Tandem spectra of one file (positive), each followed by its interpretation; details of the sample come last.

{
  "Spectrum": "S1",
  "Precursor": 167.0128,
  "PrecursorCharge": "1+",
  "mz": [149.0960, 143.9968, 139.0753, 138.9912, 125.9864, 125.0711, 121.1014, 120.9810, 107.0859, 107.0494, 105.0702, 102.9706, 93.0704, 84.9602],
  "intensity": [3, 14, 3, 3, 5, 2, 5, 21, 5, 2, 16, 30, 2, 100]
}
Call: Likely inorganic or metal-containing ion. tR 1.9 min.

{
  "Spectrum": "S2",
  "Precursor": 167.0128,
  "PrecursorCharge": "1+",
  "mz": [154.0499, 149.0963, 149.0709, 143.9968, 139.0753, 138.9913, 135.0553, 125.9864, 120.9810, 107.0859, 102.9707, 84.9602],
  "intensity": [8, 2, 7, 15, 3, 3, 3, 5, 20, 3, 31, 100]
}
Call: Likely inorganic or metal-containing ion. tR 2.0 min.

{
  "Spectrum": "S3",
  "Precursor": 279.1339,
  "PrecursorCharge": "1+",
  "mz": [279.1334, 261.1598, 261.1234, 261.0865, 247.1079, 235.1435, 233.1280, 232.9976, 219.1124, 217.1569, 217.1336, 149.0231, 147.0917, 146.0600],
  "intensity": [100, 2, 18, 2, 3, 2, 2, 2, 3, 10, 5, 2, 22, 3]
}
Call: Ion C14H19N2O4+, likely [M+H]+ of C14H18N2O4; structure open. tR 2.2 min.
Peaks: m/z 146.0600 C9H8NO+ (loss of C5H11NO3); m/z 147.0917 C9H11N2+ (loss of C5H8O4); m/z 149.0231 C8H5O3+ (loss of C6H14N2O); m/z 217.1336 C13H17N2O+ (loss of CH2O3); m/z 219.1124 C12H15N2O2+ (loss of C2H4O2); m/z 233.1280 C13H17N2O2+ (loss of CH2O2); m/z 247.1079 C13H15N2O3+ (loss of CH4O); m/z 261.1234 C14H17N2O3+ (loss of H2O); m/z 279.1334 C14H19N2O4+ precursor
Possible structures for C14H18N2O4 [M+H]+ (probability): alpha-ribazole, Cc1cc2ncn(C3OC(CO)C(O)C3O)c2cc1C: 0.32; CC(O)CN1C(=O)CCC(C(=O)O)C1c1cccnc1: 0.03; none of these: 0.65

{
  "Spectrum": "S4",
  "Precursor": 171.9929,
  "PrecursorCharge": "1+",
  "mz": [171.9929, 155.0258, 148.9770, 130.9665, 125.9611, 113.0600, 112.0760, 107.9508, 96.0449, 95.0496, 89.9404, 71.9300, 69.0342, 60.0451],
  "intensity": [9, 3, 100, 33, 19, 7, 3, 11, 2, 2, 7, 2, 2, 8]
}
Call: Likely inorganic or metal-containing ion. tR 2.2 min.

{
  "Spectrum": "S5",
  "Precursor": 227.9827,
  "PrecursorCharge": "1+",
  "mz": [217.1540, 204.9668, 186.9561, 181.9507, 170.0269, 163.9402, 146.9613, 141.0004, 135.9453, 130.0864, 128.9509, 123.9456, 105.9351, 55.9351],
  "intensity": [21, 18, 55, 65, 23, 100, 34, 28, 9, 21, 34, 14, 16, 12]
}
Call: Likely inorganic or metal-containing ion. tR 2.3 min.

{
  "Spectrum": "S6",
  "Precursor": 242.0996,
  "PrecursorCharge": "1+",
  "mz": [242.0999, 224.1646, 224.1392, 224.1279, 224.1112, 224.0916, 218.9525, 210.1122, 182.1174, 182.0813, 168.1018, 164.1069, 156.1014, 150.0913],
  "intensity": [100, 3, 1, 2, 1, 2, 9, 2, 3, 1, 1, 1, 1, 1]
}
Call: Composition C9H17NNaO5+; not identified further. This ion alone may not settle the call. tR 1.9 min.

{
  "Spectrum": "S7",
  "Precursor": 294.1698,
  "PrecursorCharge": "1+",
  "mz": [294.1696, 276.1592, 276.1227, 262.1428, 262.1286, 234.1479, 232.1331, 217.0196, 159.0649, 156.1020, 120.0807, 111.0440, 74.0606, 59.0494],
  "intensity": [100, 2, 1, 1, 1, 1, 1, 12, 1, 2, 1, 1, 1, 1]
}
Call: Tentative composition C16H24NO4+. tR 1.9 min.

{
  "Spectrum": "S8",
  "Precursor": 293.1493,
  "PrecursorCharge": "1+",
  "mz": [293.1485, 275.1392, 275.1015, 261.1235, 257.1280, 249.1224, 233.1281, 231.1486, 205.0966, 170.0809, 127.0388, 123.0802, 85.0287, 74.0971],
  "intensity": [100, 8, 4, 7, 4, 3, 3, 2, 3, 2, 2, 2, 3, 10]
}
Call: Tentative composition C15H21N2O4+. tR 2.0 min.
Peaks: m/z 74.0971 C4H12N+; m/z 85.0287 C4H5O2+; m/z 123.0802 C8H11O+ (loss of C7H10N2O3); m/z 127.0388 C6H7O3+ (loss of C9H14N2O); m/z 170.0809 C8H12NO3+ (loss of C7H9NO); m/z 205.0966 C11H13N2O2+ (loss of C4H8O2); m/z 233.1281 C13H17N2O2+ (loss of C2H4O2); m/z 261.1235 C14H17N2O3+ (loss of CH4O); m/z 275.1392 C15H19N2O3+ (loss of H2O); m/z 293.1485 C15H21N2O4+ precursor

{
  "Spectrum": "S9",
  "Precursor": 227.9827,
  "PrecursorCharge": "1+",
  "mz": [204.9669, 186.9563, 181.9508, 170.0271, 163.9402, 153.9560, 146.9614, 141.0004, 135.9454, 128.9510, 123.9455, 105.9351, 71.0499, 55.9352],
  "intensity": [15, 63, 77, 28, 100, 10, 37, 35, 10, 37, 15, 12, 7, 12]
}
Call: Likely inorganic or metal-containing ion. tR 2.1 min.

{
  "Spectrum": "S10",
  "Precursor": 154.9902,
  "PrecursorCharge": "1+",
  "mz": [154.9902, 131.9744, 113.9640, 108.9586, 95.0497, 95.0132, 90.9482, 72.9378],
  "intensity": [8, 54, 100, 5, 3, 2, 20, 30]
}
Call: Likely inorganic or metal-containing ion. tR 2.2 min.

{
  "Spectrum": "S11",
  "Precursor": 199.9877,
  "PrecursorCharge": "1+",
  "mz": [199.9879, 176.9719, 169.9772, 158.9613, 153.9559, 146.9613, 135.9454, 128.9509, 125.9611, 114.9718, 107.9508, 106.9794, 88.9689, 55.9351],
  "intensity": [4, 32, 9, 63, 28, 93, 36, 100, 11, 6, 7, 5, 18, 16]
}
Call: Likely inorganic or metal-containing ion. tR 2.1 min.

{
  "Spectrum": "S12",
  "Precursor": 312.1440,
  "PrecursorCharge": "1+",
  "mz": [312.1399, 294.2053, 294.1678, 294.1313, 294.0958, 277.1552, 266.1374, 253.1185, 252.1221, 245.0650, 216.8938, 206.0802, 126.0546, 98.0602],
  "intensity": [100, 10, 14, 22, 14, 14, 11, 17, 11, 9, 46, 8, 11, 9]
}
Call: Small ions: 98.0602 C5H8NO+. Formula: undetermined. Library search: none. tR 2.4 min.

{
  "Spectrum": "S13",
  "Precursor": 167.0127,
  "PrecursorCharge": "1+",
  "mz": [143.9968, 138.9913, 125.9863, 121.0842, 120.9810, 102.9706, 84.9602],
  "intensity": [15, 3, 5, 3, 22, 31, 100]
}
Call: Likely inorganic or metal-containing ion. tR 1.8 min.

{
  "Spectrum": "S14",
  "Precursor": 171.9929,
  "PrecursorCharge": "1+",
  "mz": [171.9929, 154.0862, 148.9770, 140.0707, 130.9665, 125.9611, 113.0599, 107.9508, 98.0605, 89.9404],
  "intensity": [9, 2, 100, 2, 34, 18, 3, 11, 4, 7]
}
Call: Likely inorganic or metal-containing ion. tR 2.1 min.

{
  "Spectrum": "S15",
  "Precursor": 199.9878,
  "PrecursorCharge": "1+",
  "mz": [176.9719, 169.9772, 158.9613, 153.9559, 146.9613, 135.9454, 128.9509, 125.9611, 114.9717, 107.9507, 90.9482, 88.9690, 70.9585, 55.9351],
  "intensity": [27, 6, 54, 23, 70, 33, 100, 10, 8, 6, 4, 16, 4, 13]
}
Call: Likely inorganic or metal-containing ion. tR 2.2 min.

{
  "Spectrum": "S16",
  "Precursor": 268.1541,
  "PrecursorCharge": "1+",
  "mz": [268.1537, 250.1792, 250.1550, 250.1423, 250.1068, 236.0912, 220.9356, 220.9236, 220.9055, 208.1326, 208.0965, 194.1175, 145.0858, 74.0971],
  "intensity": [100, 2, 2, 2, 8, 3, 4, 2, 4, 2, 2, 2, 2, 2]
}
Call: Ion C14H22NO4+, likely [M+H]+ of C14H21NO4; structure open. tR 2.0 min.

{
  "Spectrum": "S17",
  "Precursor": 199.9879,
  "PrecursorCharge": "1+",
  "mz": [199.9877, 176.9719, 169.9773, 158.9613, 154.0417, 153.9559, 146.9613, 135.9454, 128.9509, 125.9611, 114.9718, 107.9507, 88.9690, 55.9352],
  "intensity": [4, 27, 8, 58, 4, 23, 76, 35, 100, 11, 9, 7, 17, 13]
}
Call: Likely inorganic or metal-containing ion. tR 2.3 min.

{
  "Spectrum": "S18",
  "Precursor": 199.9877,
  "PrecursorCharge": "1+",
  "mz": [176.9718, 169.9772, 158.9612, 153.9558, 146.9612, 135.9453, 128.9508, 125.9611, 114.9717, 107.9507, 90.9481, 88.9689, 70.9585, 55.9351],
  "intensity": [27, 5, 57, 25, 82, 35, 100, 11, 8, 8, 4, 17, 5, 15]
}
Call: Likely inorganic or metal-containing ion. tR 1.8 min.

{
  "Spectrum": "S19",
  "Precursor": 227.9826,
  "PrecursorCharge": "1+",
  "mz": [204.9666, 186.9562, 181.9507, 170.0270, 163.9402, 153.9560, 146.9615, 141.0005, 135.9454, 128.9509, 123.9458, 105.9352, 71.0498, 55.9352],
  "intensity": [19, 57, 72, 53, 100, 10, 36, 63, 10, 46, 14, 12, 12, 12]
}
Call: Likely inorganic or metal-containing ion. tR 2.0 min.

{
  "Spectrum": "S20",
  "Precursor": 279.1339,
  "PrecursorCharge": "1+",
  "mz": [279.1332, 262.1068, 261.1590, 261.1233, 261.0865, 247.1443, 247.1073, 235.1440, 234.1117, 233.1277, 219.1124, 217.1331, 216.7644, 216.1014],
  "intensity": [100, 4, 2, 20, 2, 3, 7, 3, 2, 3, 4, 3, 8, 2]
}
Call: Tentative composition C14H19N2O4+. tR 2.3 min.
Peaks: m/z 216.1014 C13H14NO2+ (loss of CH5NO2); m/z 217.1331 C13H17N2O+ (loss of CH2O3); m/z 219.1124 C12H15N2O2+ (loss of C2H4O2); m/z 235.1440 C13H19N2O2+ (loss of CO2); m/z 247.1073 C13H15N2O3+ (loss of CH4O); m/z 261.1233 C14H17N2O3+ (loss of H2O); m/z 279.1332 C14H19N2O4+ precursor

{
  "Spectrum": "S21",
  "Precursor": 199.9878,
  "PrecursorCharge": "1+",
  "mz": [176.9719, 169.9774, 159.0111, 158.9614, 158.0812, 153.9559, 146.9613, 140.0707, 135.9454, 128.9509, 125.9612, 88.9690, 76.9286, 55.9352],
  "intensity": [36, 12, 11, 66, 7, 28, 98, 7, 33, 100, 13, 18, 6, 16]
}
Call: Likely inorganic or metal-containing ion. tR 1.9 min.

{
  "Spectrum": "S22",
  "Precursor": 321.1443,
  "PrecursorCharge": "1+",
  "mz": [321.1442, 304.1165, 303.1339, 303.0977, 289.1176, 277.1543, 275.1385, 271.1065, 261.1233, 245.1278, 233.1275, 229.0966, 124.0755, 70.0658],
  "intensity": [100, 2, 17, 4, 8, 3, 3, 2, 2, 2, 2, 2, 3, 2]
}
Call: Ion C16H21N2O5+, likely [M+H]+ of C16H20N2O5; structure open. tR 2.3 min.

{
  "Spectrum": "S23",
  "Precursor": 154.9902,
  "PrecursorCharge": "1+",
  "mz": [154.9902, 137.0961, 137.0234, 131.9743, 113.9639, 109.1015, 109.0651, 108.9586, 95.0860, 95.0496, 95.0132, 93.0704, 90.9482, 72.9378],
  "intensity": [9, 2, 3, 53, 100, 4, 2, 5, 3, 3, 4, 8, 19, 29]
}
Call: Likely inorganic or metal-containing ion. tR 2.3 min.

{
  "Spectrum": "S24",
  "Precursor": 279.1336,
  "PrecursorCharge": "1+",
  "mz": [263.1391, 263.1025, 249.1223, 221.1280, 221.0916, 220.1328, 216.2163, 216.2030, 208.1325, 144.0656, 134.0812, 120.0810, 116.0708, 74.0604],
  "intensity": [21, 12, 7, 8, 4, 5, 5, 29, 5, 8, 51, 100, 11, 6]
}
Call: Tentative composition C14H19N2O4+. Likely class: Carboxylic acids and derivatives. tR 2.1 min.
Peaks: m/z 74.0604 C3H8NO+; m/z 116.0708 C5H10NO2+ (loss of C9H9NO2); m/z 120.0810 C8H10N+ (loss of C6H9NO4); m/z 134.0812 C5H12NO3+ (loss of C9H7NO); m/z 144.0656 C6H10NO3+ (loss of C8H9NO); m/z 220.1328 C13H18NO2+ (loss of CHNO2); m/z 221.1280 C12H17N2O2+ (loss of C2H2O2); m/z 263.1025 C13H15N2O4+ (loss of CH4)

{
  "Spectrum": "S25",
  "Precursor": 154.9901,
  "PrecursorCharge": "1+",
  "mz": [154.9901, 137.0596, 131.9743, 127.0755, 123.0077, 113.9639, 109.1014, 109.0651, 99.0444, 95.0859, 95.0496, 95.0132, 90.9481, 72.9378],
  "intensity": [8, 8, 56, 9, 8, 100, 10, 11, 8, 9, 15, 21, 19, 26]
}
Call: Reads as iron adduct ion (FeC4H7N2O+). tR 2.0 min.

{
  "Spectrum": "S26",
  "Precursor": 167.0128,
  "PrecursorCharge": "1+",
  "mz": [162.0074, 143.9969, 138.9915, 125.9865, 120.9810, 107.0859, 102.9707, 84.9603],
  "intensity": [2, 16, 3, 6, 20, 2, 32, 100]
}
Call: Likely inorganic or metal-containing ion. tR 2.3 min.

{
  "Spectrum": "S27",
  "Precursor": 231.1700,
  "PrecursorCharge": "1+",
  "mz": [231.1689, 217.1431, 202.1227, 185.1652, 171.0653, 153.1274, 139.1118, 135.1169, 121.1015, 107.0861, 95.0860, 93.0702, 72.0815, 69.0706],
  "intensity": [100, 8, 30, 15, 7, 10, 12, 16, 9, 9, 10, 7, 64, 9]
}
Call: Precursor loses CH2O2 to 185.1652. Small ions: 153.1274 C10H17O+, 139.1118 C9H15O+, 95.0860 C7H11+. Formula: undetermined. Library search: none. tR 1.9 min.

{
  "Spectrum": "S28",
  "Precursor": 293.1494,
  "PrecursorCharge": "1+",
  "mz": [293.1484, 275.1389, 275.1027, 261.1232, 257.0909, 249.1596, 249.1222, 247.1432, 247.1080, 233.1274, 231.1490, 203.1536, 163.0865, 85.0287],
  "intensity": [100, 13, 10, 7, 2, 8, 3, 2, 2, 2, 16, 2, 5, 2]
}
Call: Precursor loses H2O to 275.1389, CH4O to 261.1232, CO2 to 249.1596, C2H6O to 247.1080. Small ions: 163.0865 C9H11N2O+, 85.0287 C4H5O2+. Formula: undetermined. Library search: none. tR 2.3 min.

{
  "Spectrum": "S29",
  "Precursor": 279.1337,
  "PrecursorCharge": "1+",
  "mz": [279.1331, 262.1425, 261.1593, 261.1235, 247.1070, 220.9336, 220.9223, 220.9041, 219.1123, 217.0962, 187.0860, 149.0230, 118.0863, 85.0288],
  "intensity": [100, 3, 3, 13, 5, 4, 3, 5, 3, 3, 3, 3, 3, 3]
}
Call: Tentative composition C14H19N2O4+. tR 2.0 min.

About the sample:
Study organism: Synechococcus and Environmental
Acquired on: Q-Exactive HF
Study design: An interlaboratory comparison of dissolved organic matter (DOM) samples analysed by LC-MS/MS in one lab. Samples include environmental and Synechococcus-derived DOM extracts, with dilution or mixing series, plus blanks and a QC mix.
Preparation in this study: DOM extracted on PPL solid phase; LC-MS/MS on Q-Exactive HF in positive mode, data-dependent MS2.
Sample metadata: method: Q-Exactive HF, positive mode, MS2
Project: InterLab DOM Comparison Lab 8 - Raw and mzML files
